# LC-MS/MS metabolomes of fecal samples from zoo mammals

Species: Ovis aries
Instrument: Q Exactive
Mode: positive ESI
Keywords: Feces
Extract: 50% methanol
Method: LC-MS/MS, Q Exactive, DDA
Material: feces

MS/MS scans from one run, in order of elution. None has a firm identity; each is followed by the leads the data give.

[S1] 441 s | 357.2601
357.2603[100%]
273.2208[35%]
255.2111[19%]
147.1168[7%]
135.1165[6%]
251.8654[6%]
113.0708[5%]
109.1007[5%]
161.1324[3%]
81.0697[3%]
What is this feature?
Composition C18H38NaO5+; not identified further. Another ion of the same compound would help confirm this.

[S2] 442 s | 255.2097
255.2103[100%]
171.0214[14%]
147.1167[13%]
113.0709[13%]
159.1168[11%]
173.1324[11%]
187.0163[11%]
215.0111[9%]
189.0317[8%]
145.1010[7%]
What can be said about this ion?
Composition C19H27+; not identified further. A better scan would help confirm this. Estimated probability 0.93.
Peaks: 145.1010 C11H13+; 147.1167 C11H15+; 159.1168 C12H15+ loss of C7H12; 173.1324 C13H17+ loss of C6H10; 255.2103 C19H27+ precursor

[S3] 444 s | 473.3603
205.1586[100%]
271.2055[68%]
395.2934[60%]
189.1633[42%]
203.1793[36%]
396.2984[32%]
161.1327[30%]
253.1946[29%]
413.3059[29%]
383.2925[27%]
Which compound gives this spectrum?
[M+H]+ of C30H48O4; probably Maslinic acid, CC1(C)CCC2(C(=O)O)CCC3(C)C(=CCC4C5(C)CC(O)C(O)C(C)(C)C5CCC43C)C2C1 or a near isomer. Likely class: Prenol lipids. Estimated probability 0.81.
Peaks: 161.1327 C12H17+; 189.1633 C14H21+; 203.1793 C15H23+; 205.1586 C14H21O+; 253.1946 C19H25+; 271.2055 C19H27O+; 395.2934 C27H39O2+ loss of C3H10O2; 413.3059 C27H41O3+ loss of C3H8O
Candidates for C30H48O4 [M+H]+, with the chance of each: Maslinic acid, CC1(C)CCC2(C(=O)O)CCC3(C)C(=CCC4C5(C)CC(O)C(O)C(C)(C)C5CCC43C)C2C1, p=46%; Corosolic acid, CC1CCC2(C(=O)O)CCC3(C)C(=CCC4C5(C)CC(O)C(O)C(C)(C)C5CCC43C)C2C1C, p=8%; Triptotriterpenic acid A, CC1(C(=O)O)CC(O)C2(C)CCC3(C)C(=CCC4C5(C)CCC(O)C(C)(C)C5CCC43C)C2C1, p=5%; Triptotriterpenic acid C, CC1C(C(=O)O)CC(O)C2(C)CCC3(C)C(=CCC4C5(C)CCC(O)C(C)(C)C5CCC43C)C12, p=4%; not listed, p=37%

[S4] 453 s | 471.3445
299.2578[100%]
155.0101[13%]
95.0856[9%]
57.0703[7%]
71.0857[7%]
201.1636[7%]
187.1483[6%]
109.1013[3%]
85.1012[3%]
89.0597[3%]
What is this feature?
Tentative composition C30H47O4+. Another ion of the same compound would help confirm this. Estimated probability 0.80.
Peaks: 57.0703 C4H9+; 71.0857 C5H11+; 95.0856 C7H11+; 187.1483 C14H19+; 201.1636 C15H21+; 299.2578 C18H35O3+

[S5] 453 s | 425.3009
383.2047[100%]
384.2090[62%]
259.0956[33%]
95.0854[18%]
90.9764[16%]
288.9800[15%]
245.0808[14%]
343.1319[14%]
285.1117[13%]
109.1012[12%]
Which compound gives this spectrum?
Small ions: 109.1012 C8H13+, 95.0854 C7H11+.

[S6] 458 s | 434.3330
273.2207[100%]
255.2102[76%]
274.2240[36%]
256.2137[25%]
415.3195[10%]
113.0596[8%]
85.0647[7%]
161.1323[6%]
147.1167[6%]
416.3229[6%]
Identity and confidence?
Small ions: 161.1323 C12H17+, 147.1167 C11H15+, 113.0596 C6H9O2+, 85.0647 C5H9O+.

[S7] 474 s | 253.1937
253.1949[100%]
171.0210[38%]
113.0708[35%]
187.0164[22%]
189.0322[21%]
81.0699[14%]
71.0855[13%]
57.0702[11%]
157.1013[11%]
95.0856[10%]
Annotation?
Tentative composition C19H25+. May be an in-source fragment.

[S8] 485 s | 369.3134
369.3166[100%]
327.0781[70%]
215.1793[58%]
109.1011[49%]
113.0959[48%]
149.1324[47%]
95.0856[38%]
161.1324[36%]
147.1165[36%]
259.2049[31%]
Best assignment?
Composition C26H41O+; not identified further. Likely class: Steroids and steroid derivatives. Estimated probability 1.00.
Peaks: 95.0856 C7H11+; 109.1011 C8H13+; 113.0959 C7H13O+; 147.1165 C11H15+; 149.1324 C11H17+; 161.1324 C12H17+; 215.1793 C16H23+; 259.2049 C18H27O+; 369.3166 C26H41O+ precursor

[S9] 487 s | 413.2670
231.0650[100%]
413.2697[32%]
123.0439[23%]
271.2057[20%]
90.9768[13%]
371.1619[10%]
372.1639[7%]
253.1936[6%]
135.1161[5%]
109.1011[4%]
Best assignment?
Tentative composition C26H37O4+. Estimated probability 0.79.
Peaks: 123.0439 C7H7O2+; 135.1161 C10H15+; 231.0650 C13H11O4+; 271.2057 C19H27O+; 413.2697 C26H37O4+ precursor
Candidates for C26H36O4 [M+H]+, with the chance of each: Oc1cc2cc(c1)Oc1c(O)cc(O)cc1CCCCCCCCCCCCCC2, p=15%; robustol, Oc1cc2cc(c1)Oc1c(O)cc(cc1O)CCCCCCCCCCCCCC2, p=8%; Oc1cc2cc(c1)Oc1cc(O)cc(c1O)CCCCCCCCCCCCCC2, p=7%; Oc1cc(O)c2c(c1)CCCCCCCCCCCCCCc1cc(O)c-2c(O)c1, p=4%; not listed, p=66%

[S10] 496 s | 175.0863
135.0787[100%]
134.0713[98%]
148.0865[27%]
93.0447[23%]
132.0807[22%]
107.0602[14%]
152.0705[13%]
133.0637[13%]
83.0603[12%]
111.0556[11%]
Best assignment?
Neutral losses: HNCO to 132.0807. Small ions: 134.0713 C7H8N3+, 132.0807 C9H10N+, 111.0556 C5H7N2O+, 107.0602 C6H7N2+, 93.0447 C5H5N2+, 83.0603 C4H7N2+.

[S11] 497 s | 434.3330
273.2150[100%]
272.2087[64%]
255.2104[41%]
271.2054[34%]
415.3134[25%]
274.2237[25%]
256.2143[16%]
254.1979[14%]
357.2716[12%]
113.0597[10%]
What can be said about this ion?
Small ions: 113.0597 C6H9O2+.

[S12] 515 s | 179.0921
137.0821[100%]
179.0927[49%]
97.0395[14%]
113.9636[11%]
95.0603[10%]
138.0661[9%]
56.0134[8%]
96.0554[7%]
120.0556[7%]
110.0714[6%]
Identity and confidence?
Tentative composition C8H11N4O+. Estimated probability 0.80.
Peaks: 56.0134 C2H2NO+; 95.0603 C5H7N2+ loss of C3H4N2O; 96.0554 C4H6N3+ loss of C4H5NO; 97.0395 C4H5N2O+ loss of C4H6N2; 110.0714 C5H8N3+ loss of C3H3NO; 120.0556 C6H6N3+ loss of C2H5NO; 137.0821 C6H9N4+ loss of C2H2O; 138.0661 C6H8N3O+ loss of C2H3N; 179.0927 C8H11N4O+ precursor

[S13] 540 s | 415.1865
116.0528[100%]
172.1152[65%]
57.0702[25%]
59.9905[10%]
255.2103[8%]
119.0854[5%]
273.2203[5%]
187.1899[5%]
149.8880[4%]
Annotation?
Small ions: 119.0854 C9H11+, 57.0702 C4H9+.

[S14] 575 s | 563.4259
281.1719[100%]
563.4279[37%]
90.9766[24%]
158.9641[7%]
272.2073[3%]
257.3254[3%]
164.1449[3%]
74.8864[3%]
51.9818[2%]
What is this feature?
Tentative composition C32H60NaO6+. Estimated probability 0.54.
Peaks: 281.1719 C14H26NaO4+; 563.4279 C32H60NaO6+ precursor

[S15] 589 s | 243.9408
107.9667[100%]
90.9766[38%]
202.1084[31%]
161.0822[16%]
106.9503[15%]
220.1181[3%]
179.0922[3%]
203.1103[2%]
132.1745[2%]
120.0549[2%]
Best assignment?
Likely inorganic or metal-containing ion. Estimated probability 0.80.

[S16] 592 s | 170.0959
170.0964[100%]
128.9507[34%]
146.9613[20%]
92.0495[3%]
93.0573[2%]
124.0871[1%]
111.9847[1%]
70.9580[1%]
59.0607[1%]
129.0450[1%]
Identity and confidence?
Composition C12H12N+; not identified further.

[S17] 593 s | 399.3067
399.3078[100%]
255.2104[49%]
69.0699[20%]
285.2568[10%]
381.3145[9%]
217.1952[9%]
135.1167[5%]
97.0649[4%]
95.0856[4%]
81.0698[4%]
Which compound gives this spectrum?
Small ions: 135.1167 C10H15+, 97.0649 C6H9O+, 95.0856 C7H11+, 81.0698 C6H9+, 69.0699 C5H9+.

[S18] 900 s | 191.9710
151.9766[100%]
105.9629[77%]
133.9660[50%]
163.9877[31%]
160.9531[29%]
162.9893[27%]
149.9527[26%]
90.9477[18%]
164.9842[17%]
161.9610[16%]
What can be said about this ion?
Likely inorganic or metal-containing ion. Estimated probability 0.80.
